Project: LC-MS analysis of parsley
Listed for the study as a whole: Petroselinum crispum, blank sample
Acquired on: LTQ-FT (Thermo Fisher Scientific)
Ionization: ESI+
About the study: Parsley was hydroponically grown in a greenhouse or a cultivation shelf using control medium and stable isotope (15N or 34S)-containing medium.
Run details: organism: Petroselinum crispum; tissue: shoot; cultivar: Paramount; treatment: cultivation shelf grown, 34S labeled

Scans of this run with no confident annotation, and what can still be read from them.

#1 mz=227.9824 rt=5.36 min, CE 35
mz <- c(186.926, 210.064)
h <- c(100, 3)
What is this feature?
Likely inorganic or metal-containing ion. (p = 0.65)

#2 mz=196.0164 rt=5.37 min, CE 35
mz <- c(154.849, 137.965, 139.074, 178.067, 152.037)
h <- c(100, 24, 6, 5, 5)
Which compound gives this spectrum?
Likely inorganic or metal-containing ion. This scan alone may not settle the call. (p = 0.78)

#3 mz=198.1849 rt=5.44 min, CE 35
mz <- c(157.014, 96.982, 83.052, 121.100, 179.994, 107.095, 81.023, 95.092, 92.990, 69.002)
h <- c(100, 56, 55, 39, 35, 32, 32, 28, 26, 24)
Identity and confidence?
Ion formula probably C12H24NO+. Some main peaks are unassigned, so the spectrum may be mixed.

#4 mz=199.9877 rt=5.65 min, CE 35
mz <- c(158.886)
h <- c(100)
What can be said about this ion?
Likely inorganic or metal-containing ion. This scan alone may not settle the call. (p = 0.78)

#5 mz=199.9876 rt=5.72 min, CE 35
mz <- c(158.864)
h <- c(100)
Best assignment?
Likely inorganic or metal-containing ion. This scan alone may not settle the call. (p = 0.78)

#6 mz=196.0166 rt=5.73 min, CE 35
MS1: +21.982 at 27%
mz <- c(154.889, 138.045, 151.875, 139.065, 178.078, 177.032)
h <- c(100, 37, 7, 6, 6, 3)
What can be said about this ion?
Likely inorganic or metal-containing ion. This scan alone may not settle the call. (p = 0.78)

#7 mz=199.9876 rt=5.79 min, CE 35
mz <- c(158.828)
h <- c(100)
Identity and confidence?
Likely inorganic or metal-containing ion. This scan alone may not settle the call. (p = 0.78)

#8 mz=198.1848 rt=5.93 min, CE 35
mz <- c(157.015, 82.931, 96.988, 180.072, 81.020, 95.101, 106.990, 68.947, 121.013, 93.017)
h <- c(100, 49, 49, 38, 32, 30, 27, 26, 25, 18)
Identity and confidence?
Ion formula probably C12H24NO+. Some main peaks are unassigned, so the spectrum may be mixed.

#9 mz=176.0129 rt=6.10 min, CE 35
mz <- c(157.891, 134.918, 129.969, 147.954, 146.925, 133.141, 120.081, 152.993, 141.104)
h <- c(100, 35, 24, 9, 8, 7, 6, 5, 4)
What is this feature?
Likely inorganic or metal-containing ion. This scan alone may not settle the call. (p = 0.78)

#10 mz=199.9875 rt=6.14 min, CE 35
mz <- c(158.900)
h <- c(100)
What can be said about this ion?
Likely inorganic or metal-containing ion. This scan alone may not settle the call. (p = 0.78)

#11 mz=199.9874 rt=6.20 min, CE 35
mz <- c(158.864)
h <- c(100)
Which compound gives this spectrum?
Likely inorganic or metal-containing ion. This scan alone may not settle the call. (p = 0.78)

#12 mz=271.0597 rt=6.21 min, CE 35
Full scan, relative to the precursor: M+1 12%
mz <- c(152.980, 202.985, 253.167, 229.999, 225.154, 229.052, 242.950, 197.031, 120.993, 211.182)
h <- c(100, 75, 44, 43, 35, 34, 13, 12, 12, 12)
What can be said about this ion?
Ion formula probably C15H11O5+. This scan alone may not settle the call. Some main peaks are unassigned, so the spectrum may be mixed.

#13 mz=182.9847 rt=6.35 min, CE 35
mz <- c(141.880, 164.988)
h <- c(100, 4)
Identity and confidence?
Likely inorganic or metal-containing ion. This scan alone may not settle the call. (p = 0.78)

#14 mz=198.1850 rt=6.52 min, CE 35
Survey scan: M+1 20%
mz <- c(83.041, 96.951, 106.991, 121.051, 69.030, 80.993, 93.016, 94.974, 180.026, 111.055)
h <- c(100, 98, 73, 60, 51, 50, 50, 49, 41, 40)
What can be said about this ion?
Ion formula probably C12H24NO+. Some main peaks are unassigned, so the spectrum may be mixed.

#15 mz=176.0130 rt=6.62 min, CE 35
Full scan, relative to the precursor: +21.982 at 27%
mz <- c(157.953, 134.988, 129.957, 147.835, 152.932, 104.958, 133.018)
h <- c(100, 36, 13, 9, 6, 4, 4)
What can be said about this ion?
Likely inorganic or metal-containing ion. (p = 0.65)

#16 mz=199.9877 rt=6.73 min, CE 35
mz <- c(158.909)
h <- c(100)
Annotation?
Likely inorganic or metal-containing ion. This scan alone may not settle the call. (p = 0.78)

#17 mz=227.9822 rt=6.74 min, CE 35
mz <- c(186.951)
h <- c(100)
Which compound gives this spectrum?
Likely inorganic or metal-containing ion. This scan alone may not settle the call. (p = 0.78)

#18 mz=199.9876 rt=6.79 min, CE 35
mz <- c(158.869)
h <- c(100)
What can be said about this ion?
Likely inorganic or metal-containing ion. This scan alone may not settle the call. (p = 0.78)

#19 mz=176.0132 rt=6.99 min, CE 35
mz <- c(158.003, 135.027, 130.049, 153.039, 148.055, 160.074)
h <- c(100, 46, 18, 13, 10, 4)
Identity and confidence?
Losses from the precursor: H2O to 158.003.

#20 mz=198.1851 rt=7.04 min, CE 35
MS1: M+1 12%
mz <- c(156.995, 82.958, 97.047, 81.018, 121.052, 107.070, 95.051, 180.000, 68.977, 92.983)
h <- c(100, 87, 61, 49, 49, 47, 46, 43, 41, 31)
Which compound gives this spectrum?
Ion formula probably C12H24NO+. Some main peaks are unassigned, so the spectrum may be mixed.

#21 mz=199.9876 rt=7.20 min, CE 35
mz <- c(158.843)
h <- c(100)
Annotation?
Likely inorganic or metal-containing ion. This scan alone may not settle the call. (p = 0.78)

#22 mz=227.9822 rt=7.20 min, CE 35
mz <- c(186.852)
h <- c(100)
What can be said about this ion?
Likely inorganic or metal-containing ion. This scan alone may not settle the call. (p = 0.78)

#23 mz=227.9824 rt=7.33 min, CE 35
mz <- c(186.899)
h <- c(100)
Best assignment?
Likely inorganic or metal-containing ion. This scan alone may not settle the call. (p = 0.78)

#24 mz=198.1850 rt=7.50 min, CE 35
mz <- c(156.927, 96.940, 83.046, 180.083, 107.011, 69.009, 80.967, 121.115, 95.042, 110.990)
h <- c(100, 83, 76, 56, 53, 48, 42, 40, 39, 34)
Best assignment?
Ion formula probably C12H24NO+. Some main peaks are unassigned, so the spectrum may be mixed.

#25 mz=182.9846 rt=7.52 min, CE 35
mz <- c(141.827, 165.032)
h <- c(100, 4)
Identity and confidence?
Likely inorganic or metal-containing ion. This scan alone may not settle the call. (p = 0.78)

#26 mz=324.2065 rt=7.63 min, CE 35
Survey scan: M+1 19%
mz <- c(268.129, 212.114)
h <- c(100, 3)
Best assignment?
Ion formula probably C20H26N3O+. This scan alone may not settle the call. Some main peaks are unassigned, so the spectrum may be mixed.

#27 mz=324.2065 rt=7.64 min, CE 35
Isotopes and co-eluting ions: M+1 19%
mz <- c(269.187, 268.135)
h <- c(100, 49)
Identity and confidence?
Ion formula probably C20H26N3O+. This scan alone may not settle the call.

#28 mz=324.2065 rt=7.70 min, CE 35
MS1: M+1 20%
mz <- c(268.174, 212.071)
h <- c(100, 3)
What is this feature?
Ion formula probably C20H26N3O+. This scan alone may not settle the call. Some main peaks are unassigned, so the spectrum may be mixed.

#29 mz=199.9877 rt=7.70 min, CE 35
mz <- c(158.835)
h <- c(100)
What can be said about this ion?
Likely inorganic or metal-containing ion. This scan alone may not settle the call. (p = 0.78)

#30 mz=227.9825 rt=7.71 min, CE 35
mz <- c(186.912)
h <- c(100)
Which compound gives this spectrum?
Likely inorganic or metal-containing ion. This scan alone may not settle the call. (p = 0.78)

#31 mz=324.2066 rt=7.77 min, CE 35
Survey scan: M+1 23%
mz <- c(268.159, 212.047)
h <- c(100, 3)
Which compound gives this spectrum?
Ion formula probably C20H26N3O+. This scan alone may not settle the call.

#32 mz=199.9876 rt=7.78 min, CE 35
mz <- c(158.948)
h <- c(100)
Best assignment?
Likely inorganic or metal-containing ion. This scan alone may not settle the call. (p = 0.78)

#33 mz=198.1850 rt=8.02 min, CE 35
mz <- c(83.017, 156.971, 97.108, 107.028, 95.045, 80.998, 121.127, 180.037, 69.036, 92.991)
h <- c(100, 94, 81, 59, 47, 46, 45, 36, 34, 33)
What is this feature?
Ion formula probably C12H24NO+. Some main peaks are unassigned, so the spectrum may be mixed.

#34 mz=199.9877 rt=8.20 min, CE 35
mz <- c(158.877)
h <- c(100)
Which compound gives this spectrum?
Likely inorganic or metal-containing ion. This scan alone may not settle the call. (p = 0.78)
